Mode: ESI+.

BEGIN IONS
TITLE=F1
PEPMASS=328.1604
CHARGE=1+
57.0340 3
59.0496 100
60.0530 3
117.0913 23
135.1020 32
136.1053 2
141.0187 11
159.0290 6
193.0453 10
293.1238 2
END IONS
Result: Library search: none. Tentative formulas, best first: C12H26NO9+ (75% of fragment height). If C12H26NO9+: main product ions: 159.0290 C6H7O5+, 141.0187 C6H5O4+, 135.1020 C6H15O3+, 117.0913 C6H13O2+, 59.0496 C3H7O+. RT = 0.6 min

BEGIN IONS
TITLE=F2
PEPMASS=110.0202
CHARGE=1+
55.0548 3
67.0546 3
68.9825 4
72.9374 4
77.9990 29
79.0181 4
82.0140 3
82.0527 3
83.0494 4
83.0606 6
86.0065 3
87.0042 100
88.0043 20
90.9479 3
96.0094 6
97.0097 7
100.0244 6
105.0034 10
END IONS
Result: Likely magnesium adduct ion: MgC2H4N3O+. RT = 0.6 min

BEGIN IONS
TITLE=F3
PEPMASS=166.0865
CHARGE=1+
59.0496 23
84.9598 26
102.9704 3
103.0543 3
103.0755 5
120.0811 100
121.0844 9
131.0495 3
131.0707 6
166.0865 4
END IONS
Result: Likely Phenylalanine, NC(Cc1ccccc1)C(=O)O (C9H11NO2, [M+H]+). RT = 0.7 min.
Peak assignments: 59.0496 = C3H7O+ (loss of C6H5NO); 120.0811 = C8H10N+ phenylalanine immonium; 166.0865 = precursor
Chance of each structure for C9H11NO2 [M+H]+: Phenylalanine, NC(Cc1ccccc1)C(=O)O (0.81); something else (0.19)

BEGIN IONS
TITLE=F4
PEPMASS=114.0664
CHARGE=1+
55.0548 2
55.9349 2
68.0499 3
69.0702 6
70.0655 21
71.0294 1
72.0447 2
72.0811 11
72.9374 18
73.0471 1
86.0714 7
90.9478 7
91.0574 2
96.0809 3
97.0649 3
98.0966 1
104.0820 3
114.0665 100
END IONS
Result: Tentative composition C4H8N3O+. RT = 0.7 min

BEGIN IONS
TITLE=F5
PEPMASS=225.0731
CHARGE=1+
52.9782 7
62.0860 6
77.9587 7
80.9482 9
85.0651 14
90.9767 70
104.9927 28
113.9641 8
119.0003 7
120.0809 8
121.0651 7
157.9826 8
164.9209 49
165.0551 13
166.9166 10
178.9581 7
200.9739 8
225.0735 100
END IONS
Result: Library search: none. No confident formula. Small ions: 120.0809 C8H10N+, 85.0651 C5H9O+. RT = 0.7 min

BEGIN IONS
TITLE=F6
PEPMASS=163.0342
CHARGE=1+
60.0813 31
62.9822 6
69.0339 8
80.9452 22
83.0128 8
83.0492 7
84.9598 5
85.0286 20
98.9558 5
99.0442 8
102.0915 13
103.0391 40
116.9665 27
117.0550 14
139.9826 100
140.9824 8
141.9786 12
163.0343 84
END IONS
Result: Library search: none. No confident formula. Small ions: 85.0286 C4H5O2+. RT = 0.8 min

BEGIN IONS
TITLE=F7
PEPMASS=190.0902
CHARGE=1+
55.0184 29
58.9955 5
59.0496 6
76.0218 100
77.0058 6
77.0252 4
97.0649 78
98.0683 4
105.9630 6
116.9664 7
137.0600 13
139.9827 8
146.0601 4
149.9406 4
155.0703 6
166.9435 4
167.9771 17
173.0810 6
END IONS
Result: Ion C8H16NO2S+, likely [M+H]+ of C8H15NO2S; structure open. RT = 0.8 min.
Peak assignments: 55.0184 = C3H3O+ (loss of C5H13NOS); 58.9955 = C2H3S+ (loss of C6H13NO2); 59.0496 = C3H7O+ (loss of C5H9NOS); 76.0218 = C2H6NS+ (loss of C6H10O2); 77.0058 = C2H5OS+ (loss of C6H11NO); 97.0649 = C6H9O+ (loss of C2H7NOS)

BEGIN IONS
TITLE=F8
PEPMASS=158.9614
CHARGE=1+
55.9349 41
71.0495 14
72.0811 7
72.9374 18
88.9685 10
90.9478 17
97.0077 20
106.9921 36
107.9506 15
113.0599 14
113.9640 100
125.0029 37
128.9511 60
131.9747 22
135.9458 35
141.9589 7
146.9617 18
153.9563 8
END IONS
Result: Likely inorganic or metal-containing ion. RT = 0.8 min

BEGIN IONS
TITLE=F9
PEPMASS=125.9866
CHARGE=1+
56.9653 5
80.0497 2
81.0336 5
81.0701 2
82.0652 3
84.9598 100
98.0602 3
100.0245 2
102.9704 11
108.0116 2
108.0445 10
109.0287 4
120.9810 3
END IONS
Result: Likely calcium adduct ion: CaC3H4NO2+. RT = 0.8 min

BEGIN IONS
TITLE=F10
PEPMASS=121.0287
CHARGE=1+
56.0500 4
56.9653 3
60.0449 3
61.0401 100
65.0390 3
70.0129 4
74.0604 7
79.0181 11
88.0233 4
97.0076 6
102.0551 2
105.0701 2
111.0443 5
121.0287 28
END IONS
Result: Tentative composition C7H5O2+. This spectrum alone may not be enough to confirm it. Much of the strong signal is not assigned to this ion. RT = 0.8 min

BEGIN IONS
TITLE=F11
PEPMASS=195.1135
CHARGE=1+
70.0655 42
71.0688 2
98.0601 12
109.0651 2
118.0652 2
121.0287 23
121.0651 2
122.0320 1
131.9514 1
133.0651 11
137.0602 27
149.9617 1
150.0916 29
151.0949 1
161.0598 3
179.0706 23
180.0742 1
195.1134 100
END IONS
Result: Ion C10H15N2O2+, likely [M+H]+ of C10H14N2O2; structure open. RT = 0.8 min.
Peak assignments: 70.0655 = C4H8N+ (loss of C6H7NO2); 98.0601 = C5H8NO+ (loss of C5H7NO); 118.0652 = C8H8N+ (loss of C2H7NO2); 121.0287 = C7H5O2+ (loss of C3H10N2); 121.0651 = C8H9O+ (loss of C2H6N2O); 133.0651 = C9H9O+ (loss of CH6N2O); 137.0602 = C8H9O2+ (loss of C2H6N2); 150.0916 = C9H12NO+ (loss of CH3NO); 195.1134 = precursor
Chance of each structure for C10H14N2O2 [M+H]+: O=C1C2CCCN2C(=O)C2CCCN12 (0.48); C=CCC1NC(=O)C2CCCN2C1=O (0.05); something else (0.47)

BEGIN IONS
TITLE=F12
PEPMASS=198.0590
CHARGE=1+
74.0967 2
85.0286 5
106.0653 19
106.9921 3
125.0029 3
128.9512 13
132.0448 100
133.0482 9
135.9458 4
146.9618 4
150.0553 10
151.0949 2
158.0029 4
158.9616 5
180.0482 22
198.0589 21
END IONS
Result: Tentative composition C9H12NO2S+. RT = 0.8 min.
Peak assignments: 85.0286 = C4H5O2+ (loss of C5H7NS); 106.0653 = C7H8N+ (loss of C2H4O2S); 132.0448 = C8H6NO+ (loss of CH6OS); 150.0553 = C8H8NO2+ (loss of CH4S); 180.0482 = C9H10NOS+ (loss of H2O); 198.0589 = precursor

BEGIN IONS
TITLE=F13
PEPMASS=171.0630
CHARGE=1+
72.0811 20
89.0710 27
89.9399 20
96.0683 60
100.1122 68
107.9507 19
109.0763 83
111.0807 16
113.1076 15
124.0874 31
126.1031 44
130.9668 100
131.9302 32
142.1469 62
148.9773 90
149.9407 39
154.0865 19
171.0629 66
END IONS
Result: Composition C6H12NaO4+; not identified further. Another ion of the same compound would help confirm this. Much of the strong signal is not assigned to this ion. RT = 0.8 min

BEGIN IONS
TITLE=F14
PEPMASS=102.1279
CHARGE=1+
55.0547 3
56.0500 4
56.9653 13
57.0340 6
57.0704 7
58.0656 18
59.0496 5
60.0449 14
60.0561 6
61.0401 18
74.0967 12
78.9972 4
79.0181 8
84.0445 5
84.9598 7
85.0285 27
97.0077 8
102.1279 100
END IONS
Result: Ion C6H16N+, likely [M+H]+ of C6H15N; structure open. RT = 0.8 min

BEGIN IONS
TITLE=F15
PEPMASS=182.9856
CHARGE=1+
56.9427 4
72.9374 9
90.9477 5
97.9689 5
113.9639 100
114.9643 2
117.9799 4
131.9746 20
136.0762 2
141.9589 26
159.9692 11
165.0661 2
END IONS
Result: Likely inorganic or metal-containing ion. RT = 0.8 min

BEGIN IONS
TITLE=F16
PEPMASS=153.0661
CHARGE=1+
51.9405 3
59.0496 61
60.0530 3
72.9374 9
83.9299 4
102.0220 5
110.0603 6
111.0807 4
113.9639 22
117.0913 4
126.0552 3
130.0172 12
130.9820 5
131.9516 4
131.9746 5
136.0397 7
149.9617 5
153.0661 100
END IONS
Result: Ion C7H9N2O2+, likely [M+H]+ of C7H8N2O2; structure open. RT = 0.8 min.
Peak assignments: 59.0496 = C3H7O+ (loss of C4H2N2O); 110.0603 = C6H8NO+ (loss of HNCO); 126.0552 = C6H8NO2+ (loss of HCN); 136.0397 = C7H6NO2+ (loss of NH3); 153.0661 = precursor
Chance of each structure for C7H8N2O2 [M+H]+: N1-Methyl-2-pyridone-5-carboxamide, Cn1cc(C(N)=O)ccc1=O (0.17); something else (0.83)

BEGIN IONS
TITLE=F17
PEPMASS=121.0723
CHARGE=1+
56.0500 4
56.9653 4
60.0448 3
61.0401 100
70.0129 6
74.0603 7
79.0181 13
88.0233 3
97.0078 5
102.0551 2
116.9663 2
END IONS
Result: Tentative composition C2H9N4O2+. RT = 0.9 min

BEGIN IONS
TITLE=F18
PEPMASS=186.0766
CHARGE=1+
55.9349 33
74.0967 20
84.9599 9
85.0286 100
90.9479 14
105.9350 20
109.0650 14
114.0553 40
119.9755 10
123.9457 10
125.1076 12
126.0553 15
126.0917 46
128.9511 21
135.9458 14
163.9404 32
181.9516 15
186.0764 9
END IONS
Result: Likely inorganic or metal-containing ion. A better scan would help confirm this. RT = 0.9 min

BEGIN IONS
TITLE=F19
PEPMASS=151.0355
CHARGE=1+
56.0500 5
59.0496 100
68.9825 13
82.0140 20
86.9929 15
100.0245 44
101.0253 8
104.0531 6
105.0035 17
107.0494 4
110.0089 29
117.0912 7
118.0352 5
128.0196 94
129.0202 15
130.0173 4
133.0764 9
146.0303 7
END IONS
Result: Likely magnesium adduct ion: MgC5H7N2O2+. A better scan would help confirm this. RT = 0.9 min

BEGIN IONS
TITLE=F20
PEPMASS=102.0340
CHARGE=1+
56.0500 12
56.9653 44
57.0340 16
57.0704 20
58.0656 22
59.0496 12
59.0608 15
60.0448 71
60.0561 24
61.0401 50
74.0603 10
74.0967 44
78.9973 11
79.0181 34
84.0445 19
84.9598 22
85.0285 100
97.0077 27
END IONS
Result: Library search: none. No confident formula. RT = 0.9 min

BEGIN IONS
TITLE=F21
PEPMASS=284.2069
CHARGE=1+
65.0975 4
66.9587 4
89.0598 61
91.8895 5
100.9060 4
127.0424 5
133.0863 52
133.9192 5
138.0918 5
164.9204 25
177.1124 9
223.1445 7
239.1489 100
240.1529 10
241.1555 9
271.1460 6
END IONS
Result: Ion C12H30NO6+, likely [M+NH4]+ of C12H26O6; structure open. A better scan would help confirm this. RT = 0.9 min.
Peak assignments: 89.0598 = C4H9O2+ (loss of C8H21NO4); 133.0863 = C6H13O3+ (loss of C6H17NO3); 239.1489 = C10H23O6+ (loss of C2H7N)
Chance of each structure for C12H26O6 [M+NH4]+: 3,6,9,12,15-Pentaoxaheptadecan-1-ol, CCOCCOCCOCCOCCOCCO (0.13); something else (0.87)

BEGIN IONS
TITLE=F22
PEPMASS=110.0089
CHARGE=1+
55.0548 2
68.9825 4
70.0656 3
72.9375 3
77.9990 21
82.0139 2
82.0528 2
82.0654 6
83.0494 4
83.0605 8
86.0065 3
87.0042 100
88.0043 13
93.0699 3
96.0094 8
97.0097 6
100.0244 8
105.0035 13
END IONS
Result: Likely magnesium adduct ion: MgC3H4NO2+. RT = 1.0 min

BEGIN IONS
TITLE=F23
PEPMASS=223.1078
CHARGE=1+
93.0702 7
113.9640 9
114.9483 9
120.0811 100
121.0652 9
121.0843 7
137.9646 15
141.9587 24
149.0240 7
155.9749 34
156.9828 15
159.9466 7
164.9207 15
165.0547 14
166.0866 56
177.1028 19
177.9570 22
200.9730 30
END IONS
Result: Likely Glycyl-phenylalanine, NCC(=O)NC(Cc1ccccc1)C(=O)O or a close isomer (C11H14N2O3, [M+H]+). Class: Carboxylic acids and derivatives. RT = 1.0 min.
Peak assignments: 93.0702 = C7H9+ (loss of C4H6N2O3); 120.0811 = C8H10N+ (loss of C3H5NO3); 121.0652 = C8H9O+ (loss of C3H6N2O2); 149.0240 = C8H5O3+ (loss of C3H10N2); 165.0547 = C9H9O3+ (loss of C2H6N2); 166.0866 = C9H12NO2+ (loss of C2H3NO); 177.1028 = C10H13N2O+ (loss of CH2O2)
Chance of each structure for C11H14N2O3 [M+H]+: Glycyl-phenylalanine, NCC(=O)NC(Cc1ccccc1)C(=O)O (0.88); something else (0.12)

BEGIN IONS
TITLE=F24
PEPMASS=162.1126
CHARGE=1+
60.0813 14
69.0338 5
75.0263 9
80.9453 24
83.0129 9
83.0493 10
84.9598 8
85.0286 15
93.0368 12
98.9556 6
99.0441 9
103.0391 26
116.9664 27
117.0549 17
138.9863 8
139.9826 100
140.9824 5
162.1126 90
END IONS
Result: Composition C7H16NO3+; not identified further. Much of the strong signal is not assigned to this ion. RT = 1.0 min

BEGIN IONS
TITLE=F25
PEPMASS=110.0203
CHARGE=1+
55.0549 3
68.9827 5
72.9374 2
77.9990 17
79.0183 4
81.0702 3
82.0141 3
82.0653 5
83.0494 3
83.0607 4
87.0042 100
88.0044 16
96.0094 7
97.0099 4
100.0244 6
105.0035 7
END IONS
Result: Likely magnesium adduct ion: MgC2H4N3O+. RT = 1.0 min

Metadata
Species: Homo sapiens
Mass spectrometer: Q Exactive
Study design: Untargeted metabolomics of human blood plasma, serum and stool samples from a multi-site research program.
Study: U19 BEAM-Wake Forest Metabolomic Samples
